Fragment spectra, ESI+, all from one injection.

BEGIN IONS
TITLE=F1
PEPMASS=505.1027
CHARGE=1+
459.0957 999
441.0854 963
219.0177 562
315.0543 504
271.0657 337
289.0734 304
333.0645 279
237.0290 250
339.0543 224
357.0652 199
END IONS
Mass differences fit CH2O2 + H2O to 441.0854. Formula candidates: C21H21N4O9S+, score 0.16. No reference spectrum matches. Eluted at 318 s.

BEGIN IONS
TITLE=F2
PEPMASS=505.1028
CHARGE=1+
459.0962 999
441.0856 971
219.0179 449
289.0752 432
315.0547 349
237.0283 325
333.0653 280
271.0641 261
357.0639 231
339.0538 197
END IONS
Mass differences fit CH2O2 to 459.0962, CH2O2 + H2O to 441.0856. Formula candidates: C21H21N4O9S+, score 0.15. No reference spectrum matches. Eluted at 318 s.

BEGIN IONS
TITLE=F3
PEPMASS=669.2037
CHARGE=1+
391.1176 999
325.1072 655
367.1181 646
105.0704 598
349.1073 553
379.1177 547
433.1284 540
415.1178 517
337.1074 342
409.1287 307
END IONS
Ion C30H37O17+, likely [M+H]+ of C30H36O17; structure open. Estimated probability 0.77. Eluted at 320 s.
Fragment ions: 409.1287 C23H21O7+; 379.1177 C22H19O6+; 367.1181 C21H19O6+; 349.1073 C21H17O5+; 337.1074 C20H17O5+; 325.1072 C19H17O5+; 105.0704 C8H9+

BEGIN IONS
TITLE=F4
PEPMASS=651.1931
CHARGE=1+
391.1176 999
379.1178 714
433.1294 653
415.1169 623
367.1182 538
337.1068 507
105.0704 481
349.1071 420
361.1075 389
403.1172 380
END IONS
Ion C30H35O16+, likely [M+H]+ of C30H34O16; structure open. Estimated probability 0.77. Eluted at 320 s.
Fragment ions: 391.1176 C23H19O6+; 379.1178 C22H19O6+; 367.1182 C21H19O6+; 361.1075 C22H17O5+; 349.1071 C21H17O5+; 337.1068 C20H17O5+; 105.0704 C8H9+

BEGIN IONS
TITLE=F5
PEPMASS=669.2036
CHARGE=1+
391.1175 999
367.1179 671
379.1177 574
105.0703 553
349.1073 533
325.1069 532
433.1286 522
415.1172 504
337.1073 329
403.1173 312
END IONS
Ion C30H37O17+, likely [M+H]+ of C30H36O17; structure open. Estimated probability 0.77. Eluted at 321 s.
Fragment ions: 379.1177 C22H19O6+; 367.1179 C21H19O6+; 349.1073 C21H17O5+; 337.1073 C20H17O5+; 325.1069 C19H17O5+; 105.0703 C8H9+

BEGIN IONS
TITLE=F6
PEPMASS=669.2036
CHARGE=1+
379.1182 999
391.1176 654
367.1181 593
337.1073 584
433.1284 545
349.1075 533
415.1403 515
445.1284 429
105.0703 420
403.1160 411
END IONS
Ion C30H37O17+, likely [M+H]+ of C30H36O17; structure open. Estimated probability 0.74. Eluted at 322 s.
Fragment ions: 415.1403 C22H23O8+; 379.1182 C22H19O6+; 367.1181 C21H19O6+; 349.1075 C21H17O5+; 337.1073 C20H17O5+; 105.0703 C8H9+

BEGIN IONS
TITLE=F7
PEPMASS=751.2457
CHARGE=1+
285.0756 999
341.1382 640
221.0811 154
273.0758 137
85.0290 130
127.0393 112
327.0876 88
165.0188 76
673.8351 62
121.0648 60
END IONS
Ion formula probably C35H43O18+. Estimated probability 0.51. Eluted at 324 s.
Fragment ions: 341.1382 C20H21O5+; 327.0876 C18H15O6+; 285.0756 C16H13O5+; 273.0758 C15H13O5+; 221.0811 C12H13O4+; 165.0188 C8H5O4+; 127.0393 C6H7O3+; 121.0648 C8H9O+; 85.0290 C4H5O2+

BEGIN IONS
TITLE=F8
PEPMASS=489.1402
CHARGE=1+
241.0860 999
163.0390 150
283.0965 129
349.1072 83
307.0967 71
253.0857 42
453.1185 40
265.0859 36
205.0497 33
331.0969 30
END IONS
Ion C24H25O11+, likely [M+H]+ of C24H24O11; structure open. Estimated probability 0.89. Eluted at 332 s.
Fragment ions: 453.1185 C24H21O9+ (2 H2O lost); 349.1072 C21H17O5+ (C3H8O6 lost); 307.0967 C19H15O4+ (C5H10O7 lost); 283.0965 C17H15O4+; 253.0857 C16H13O3+; 241.0860 C15H13O3+; 163.0390 C9H7O3+

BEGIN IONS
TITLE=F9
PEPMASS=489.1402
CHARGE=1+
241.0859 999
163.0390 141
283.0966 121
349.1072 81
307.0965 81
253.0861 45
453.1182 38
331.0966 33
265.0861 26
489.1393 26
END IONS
Ion C24H25O11+, likely [M+H]+ of C24H24O11; structure open. Estimated probability 0.89. Eluted at 333 s.
Fragment ions: 489.1393 precursor; 349.1072 C21H17O5+ (C3H8O6 lost); 307.0965 C19H15O4+ (C5H10O7 lost); 283.0966 C17H15O4+; 253.0861 C16H13O3+; 241.0859 C15H13O3+; 163.0390 C9H7O3+

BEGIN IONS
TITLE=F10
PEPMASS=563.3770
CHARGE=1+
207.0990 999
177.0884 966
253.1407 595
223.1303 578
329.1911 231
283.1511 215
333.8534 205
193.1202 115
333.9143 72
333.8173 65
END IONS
Formula candidates: C27H56NaO10+, score 0.46. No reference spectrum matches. Eluted at 334 s.

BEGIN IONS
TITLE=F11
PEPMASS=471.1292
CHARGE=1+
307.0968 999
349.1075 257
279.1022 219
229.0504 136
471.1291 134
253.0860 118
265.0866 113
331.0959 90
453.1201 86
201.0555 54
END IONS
Ion formula probably C24H23O10+. Estimated probability 0.62. Eluted at 334 s.
Fragment ions: 471.1291 precursor; 453.1201 C24H21O9+ (H2O lost); 349.1075 C21H17O5+ (C3H6O5 lost); 331.0959 C21H15O4+ (C3H8O6 lost); 307.0968 C19H15O4+ (C5H8O6 lost); 279.1022 C18H15O3+ (C6H8O7 lost); 265.0866 C17H13O3+; 253.0860 C16H13O3+; 229.0504 C13H9O4+; 201.0555 C12H9O3+

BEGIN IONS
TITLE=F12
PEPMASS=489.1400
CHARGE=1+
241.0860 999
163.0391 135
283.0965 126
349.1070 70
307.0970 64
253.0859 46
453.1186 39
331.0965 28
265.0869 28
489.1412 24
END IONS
Ion C24H25O11+, likely [M+H]+ of C24H24O11; structure open. Estimated probability 0.89. Eluted at 335 s.
Fragment ions: 489.1412 precursor; 349.1070 C21H17O5+ (C3H8O6 lost); 307.0970 C19H15O4+ (C5H10O7 lost); 283.0965 C17H15O4+; 253.0859 C16H13O3+; 241.0860 C15H13O3+; 163.0391 C9H7O3+

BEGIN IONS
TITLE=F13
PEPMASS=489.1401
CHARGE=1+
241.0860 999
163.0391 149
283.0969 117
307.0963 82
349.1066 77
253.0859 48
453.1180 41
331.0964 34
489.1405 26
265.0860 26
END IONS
Ion C24H25O11+, likely [M+H]+ of C24H24O11; structure open. Estimated probability 0.89. Eluted at 336 s.
Fragment ions: 489.1405 precursor; 453.1180 C24H21O9+ (2 H2O lost); 349.1066 C21H17O5+ (C3H8O6 lost); 307.0963 C19H15O4+ (C5H10O7 lost); 283.0969 C17H15O4+; 253.0859 C16H13O3+; 241.0860 C15H13O3+; 163.0391 C9H7O3+

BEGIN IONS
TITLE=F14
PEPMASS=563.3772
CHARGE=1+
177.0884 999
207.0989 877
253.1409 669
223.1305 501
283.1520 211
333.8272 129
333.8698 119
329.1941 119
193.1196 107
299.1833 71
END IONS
Formula candidates: C27H56NaO10+, score 0.63. If right, neutral C27H56O10, [M+Na]+. If C27H56NaO10+: main product ions: 329.1941 C15H30NaO6+, 299.1833 C14H28NaO5+. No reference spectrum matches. Eluted at 336 s.

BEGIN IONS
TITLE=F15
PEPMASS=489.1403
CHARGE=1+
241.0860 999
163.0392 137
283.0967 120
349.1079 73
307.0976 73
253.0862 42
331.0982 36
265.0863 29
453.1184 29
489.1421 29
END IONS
Ion C24H25O11+, likely [M+H]+ of C24H24O11; structure open. Estimated probability 0.89. Eluted at 336 s.
Fragment ions: 489.1421 precursor; 349.1079 C21H17O5+ (C3H8O6 lost); 307.0976 C19H15O4+ (C5H10O7 lost); 283.0967 C17H15O4+; 253.0862 C16H13O3+; 241.0860 C15H13O3+; 163.0392 C9H7O3+

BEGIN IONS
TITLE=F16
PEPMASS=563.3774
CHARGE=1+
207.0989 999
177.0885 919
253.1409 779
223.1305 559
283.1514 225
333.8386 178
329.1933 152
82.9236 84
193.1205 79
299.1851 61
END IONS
Formula candidates: C27H56NaO10+, score 0.53. If right, neutral C27H56O10, [M+Na]+. If C27H56NaO10+: assigned ions: 329.1933 C15H30NaO6+, 299.1851 C16H27O5+. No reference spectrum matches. Eluted at 337 s.

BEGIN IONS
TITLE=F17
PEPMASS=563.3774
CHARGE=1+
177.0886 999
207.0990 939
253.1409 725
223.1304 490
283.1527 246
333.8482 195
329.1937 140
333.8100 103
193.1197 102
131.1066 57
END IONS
Formula candidates: C27H56NaO10+, score 0.52. If right, neutral C27H56O10, [M+Na]+. If C27H56NaO10+: fragments: 329.1937 C15H30NaO6+, 131.1066 C7H15O2+. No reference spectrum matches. Eluted at 337 s.

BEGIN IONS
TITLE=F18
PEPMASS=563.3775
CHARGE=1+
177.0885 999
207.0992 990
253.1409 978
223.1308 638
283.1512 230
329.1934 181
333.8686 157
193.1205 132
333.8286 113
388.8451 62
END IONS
Formula candidates: C27H56NaO10+, score 0.22. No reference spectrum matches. Eluted at 338 s.

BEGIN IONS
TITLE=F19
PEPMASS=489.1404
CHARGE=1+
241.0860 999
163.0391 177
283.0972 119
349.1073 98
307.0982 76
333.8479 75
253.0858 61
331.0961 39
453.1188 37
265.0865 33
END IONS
Ion C24H25O11+, likely [M+H]+ of C24H24O11; structure open. Estimated probability 0.88. Eluted at 339 s.
Fragment ions: 349.1073 C21H17O5+ (C3H8O6 lost); 307.0982 C19H15O4+ (C5H10O7 lost); 283.0972 C17H15O4+; 253.0858 C16H13O3+; 241.0860 C15H13O3+; 163.0391 C9H7O3+

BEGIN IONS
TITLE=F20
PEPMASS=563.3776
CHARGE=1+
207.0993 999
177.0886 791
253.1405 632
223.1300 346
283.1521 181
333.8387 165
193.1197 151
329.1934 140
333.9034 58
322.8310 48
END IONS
Formula candidates: C27H56NaO10+, score 0.38. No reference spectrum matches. Eluted at 339 s.

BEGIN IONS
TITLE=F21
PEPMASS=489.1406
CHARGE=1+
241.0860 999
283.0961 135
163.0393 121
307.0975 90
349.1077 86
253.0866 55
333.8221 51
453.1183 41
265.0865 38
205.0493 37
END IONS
Ion C24H25O11+, likely [M+H]+ of C24H24O11; structure open. Estimated probability 0.88. Eluted at 339 s.
Fragment ions: 453.1183 C24H21O9+ (2 H2O lost); 349.1077 C21H17O5+ (C3H8O6 lost); 307.0975 C19H15O4+ (C5H10O7 lost); 283.0961 C17H15O4+; 253.0866 C16H13O3+; 241.0860 C15H13O3+; 163.0393 C9H7O3+

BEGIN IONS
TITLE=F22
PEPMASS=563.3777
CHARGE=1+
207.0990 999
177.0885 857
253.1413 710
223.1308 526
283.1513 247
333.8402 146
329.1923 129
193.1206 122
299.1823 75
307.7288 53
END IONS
Formula candidates: C27H56NaO10+, score 0.12. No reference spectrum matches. Eluted at 340 s.

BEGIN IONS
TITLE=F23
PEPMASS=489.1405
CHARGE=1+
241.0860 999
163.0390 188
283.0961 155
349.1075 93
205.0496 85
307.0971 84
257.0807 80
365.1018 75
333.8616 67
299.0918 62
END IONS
Ion C24H25O11+, likely [M+H]+ of C24H24O11; structure open. Estimated probability 0.86. Eluted at 340 s.
Fragment ions: 365.1018 C21H17O6+ (C3H8O5 lost); 349.1075 C21H17O5+ (C3H8O6 lost); 307.0971 C19H15O4+ (C5H10O7 lost); 299.0918 C17H15O5+ (C7H10O6 lost); 283.0961 C17H15O4+; 257.0807 C15H13O4+; 241.0860 C15H13O3+; 205.0496 C11H9O4+; 163.0390 C9H7O3+

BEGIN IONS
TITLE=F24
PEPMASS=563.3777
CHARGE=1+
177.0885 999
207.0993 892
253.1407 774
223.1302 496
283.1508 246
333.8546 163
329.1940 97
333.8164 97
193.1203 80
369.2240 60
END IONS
Formula candidates: C27H56NaO10+, score 0.13. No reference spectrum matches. Eluted at 341 s.

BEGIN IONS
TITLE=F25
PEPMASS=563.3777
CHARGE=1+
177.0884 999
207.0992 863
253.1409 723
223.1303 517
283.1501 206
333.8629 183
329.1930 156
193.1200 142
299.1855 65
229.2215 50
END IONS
Formula candidates: C27H56NaO10+, score 0.14. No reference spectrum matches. Eluted at 343 s.

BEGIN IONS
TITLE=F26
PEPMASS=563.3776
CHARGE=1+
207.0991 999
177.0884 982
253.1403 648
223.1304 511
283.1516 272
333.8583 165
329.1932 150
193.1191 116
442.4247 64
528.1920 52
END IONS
Formula candidates: C27H56NaO10+, score 0.44. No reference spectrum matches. Eluted at 344 s.

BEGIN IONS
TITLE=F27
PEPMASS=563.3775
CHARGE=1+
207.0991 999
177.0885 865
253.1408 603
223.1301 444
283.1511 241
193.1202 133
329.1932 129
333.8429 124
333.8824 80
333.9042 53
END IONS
Formula candidates: C27H56NaO10+, score 0.43. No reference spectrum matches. Eluted at 345 s.

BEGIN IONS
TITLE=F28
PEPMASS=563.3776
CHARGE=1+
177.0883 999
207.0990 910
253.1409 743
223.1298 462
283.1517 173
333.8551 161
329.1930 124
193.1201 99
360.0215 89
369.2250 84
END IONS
Formula candidates: C27H56NaO10+, score 0.28. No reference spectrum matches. Eluted at 346 s.

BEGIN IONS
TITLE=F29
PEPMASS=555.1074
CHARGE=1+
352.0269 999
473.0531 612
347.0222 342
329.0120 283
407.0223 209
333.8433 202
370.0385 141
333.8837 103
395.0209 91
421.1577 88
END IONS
Mass differences fit C8H13NO5 to 352.0269. Formula candidates: C20H24N2NaO15+, score 0.12. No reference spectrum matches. Eluted at 346 s.

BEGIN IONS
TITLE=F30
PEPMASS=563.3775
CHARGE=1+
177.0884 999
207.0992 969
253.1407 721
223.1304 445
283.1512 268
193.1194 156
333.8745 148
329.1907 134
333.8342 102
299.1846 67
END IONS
Formula candidates: C27H56NaO10+, score 0.31. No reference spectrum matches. Eluted at 346 s.

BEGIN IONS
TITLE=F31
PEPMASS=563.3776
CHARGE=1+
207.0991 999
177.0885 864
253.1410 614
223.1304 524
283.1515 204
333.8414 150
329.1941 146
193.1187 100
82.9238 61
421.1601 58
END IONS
Formula candidates: C27H56NaO10+, score 0.17. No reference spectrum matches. Eluted at 347 s.

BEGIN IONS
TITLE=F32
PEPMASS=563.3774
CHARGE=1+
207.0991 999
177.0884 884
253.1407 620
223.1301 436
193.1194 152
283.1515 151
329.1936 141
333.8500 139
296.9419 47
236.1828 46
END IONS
Formula candidates: C27H56NaO10+, score 0.54. If right, neutral C27H56O10, [M+Na]+. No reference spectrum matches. Eluted at 348 s.

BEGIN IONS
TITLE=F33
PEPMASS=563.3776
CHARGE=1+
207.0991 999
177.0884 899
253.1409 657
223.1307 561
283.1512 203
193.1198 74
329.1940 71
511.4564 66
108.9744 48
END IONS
Formula candidates: C27H56NaO10+, score 0.46. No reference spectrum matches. Eluted at 351 s.

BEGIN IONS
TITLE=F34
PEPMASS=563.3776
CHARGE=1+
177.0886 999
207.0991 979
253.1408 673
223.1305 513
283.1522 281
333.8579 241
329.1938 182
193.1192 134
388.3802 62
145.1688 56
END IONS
Formula candidates: C27H56NaO10+, score 0.41. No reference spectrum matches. Eluted at 352 s.

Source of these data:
Organism: Glycyrrhiza glabra
Acquired on: Orbitrap Fusion
Sample: material: leaf; setting: botanical garden, adult live plants
Study: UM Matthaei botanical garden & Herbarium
Tags: Plant peptides
Accession: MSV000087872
